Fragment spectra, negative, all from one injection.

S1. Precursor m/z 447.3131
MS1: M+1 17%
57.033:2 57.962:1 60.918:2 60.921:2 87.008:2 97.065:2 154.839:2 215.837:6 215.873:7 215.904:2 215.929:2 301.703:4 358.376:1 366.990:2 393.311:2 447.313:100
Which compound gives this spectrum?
Best ion formula, uncertain: C27H43O5-. A better scan would help confirm this. RT 1.7 min.

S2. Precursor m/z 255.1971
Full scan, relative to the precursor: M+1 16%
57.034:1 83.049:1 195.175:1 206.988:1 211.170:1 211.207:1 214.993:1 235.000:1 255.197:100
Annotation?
Best ion formula, uncertain: C15H27O3-. RT 1.7 min.

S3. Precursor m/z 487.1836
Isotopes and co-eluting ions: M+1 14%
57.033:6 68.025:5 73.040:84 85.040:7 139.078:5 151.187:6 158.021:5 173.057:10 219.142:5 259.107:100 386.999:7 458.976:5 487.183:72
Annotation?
Small ions: 173.057 C6H9N2O4-. Formula candidates: C22H25F2N8OS-, score 0.09. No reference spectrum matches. RT 1.9 min.

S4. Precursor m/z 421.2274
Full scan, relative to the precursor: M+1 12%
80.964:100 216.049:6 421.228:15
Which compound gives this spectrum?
Best ion formula, uncertain: C20H37O7S-. RT 2.1 min.

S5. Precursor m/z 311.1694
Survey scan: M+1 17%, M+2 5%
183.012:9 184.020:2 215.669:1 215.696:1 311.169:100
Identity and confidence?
The ion is C17H27O3S-. A better scan would help confirm this. RT 2.0 min.

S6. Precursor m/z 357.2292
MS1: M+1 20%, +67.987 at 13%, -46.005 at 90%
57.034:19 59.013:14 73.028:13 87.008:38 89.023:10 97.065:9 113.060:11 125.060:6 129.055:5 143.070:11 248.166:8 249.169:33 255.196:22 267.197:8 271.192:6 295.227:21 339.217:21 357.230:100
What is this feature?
The ion is C19H33O6-. RT 1.4 min.

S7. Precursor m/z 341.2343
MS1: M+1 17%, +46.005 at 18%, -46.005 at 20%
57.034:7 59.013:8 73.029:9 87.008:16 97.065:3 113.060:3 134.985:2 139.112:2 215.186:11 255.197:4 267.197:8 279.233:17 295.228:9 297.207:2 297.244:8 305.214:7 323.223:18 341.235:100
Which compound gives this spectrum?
Best ion formula, uncertain: C19H33O5-. A better scan would help confirm this. RT 1.4 min.

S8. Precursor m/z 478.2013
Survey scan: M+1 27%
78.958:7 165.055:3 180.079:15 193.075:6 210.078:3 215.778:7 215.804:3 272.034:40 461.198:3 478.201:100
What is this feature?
Best ion formula, uncertain: C24H33NO7P-. RT 2.0 min.
Assigned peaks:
  193.075 C10H11NO3-•
  210.078 C10H12NO4-
  272.034 C10H11NO6P-
  478.201 C24H33NO7P- (precursor)

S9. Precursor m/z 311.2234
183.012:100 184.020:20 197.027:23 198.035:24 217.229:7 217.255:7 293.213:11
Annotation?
The ion is C18H31O4-. The spectrum may be mixed. RT 1.8 min.

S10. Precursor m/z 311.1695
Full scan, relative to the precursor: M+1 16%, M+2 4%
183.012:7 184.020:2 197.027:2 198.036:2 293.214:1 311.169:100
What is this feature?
The ion is C17H27O3S-. A better scan would help confirm this. RT 1.8 min.

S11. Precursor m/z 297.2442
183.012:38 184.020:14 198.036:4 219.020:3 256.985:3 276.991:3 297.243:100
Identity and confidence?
Ion C18H33O3-, likely [M-H]- of C18H34O3; structure open. The spectrum may be mixed. RT 1.9 min.

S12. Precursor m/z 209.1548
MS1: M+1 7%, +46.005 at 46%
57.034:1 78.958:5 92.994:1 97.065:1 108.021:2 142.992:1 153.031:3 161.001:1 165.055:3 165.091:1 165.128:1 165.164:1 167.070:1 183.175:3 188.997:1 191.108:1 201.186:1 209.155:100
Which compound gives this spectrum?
Best ion formula, uncertain: C13H21O2-. Another ion of the same compound would help confirm this. RT 1.4 min.

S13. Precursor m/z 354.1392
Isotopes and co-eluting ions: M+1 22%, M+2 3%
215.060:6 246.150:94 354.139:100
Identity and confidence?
Formula candidates: C17H24NO5S-, score 0.12. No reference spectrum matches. RT 1.4 min.

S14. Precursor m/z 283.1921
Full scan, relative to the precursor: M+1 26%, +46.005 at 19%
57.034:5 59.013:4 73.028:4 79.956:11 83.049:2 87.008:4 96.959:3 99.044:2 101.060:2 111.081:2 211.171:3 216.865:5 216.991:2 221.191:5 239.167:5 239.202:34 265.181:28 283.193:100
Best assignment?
Ion C16H27O4-, likely [M-H]- of C16H28O4; structure open. RT 1.4 min.
Assigned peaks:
  211.171 C13H23O2- (C3H4O2 lost)
  221.191 C15H25O- (CH2O3 lost)
  239.167 C14H23O3- (C2H4O lost)
  239.202 C15H27O2- (CO2 lost)
  265.181 C16H25O3- (H2O lost)
  283.193 C16H27O4- (precursor)

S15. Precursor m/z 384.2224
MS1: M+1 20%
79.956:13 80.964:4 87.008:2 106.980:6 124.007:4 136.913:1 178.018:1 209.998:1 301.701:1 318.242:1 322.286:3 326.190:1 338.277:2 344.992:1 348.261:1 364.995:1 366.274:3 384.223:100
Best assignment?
Best ion formula, uncertain: C20H34NO4S-. RT 1.9 min.

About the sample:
Species: Danio rerio
MS platform: Thermo Q Exactive HF-X Orbitrap
Sample metadata: genotype: wild type; method: reversed phase C18, positive/negative switching, lipidomics; material: muscle; time: 4 weeks; chromatography: Reversed phase; ACQUITY UPLC BEH C18 (100 x 2.1mm,1.7um)
Study: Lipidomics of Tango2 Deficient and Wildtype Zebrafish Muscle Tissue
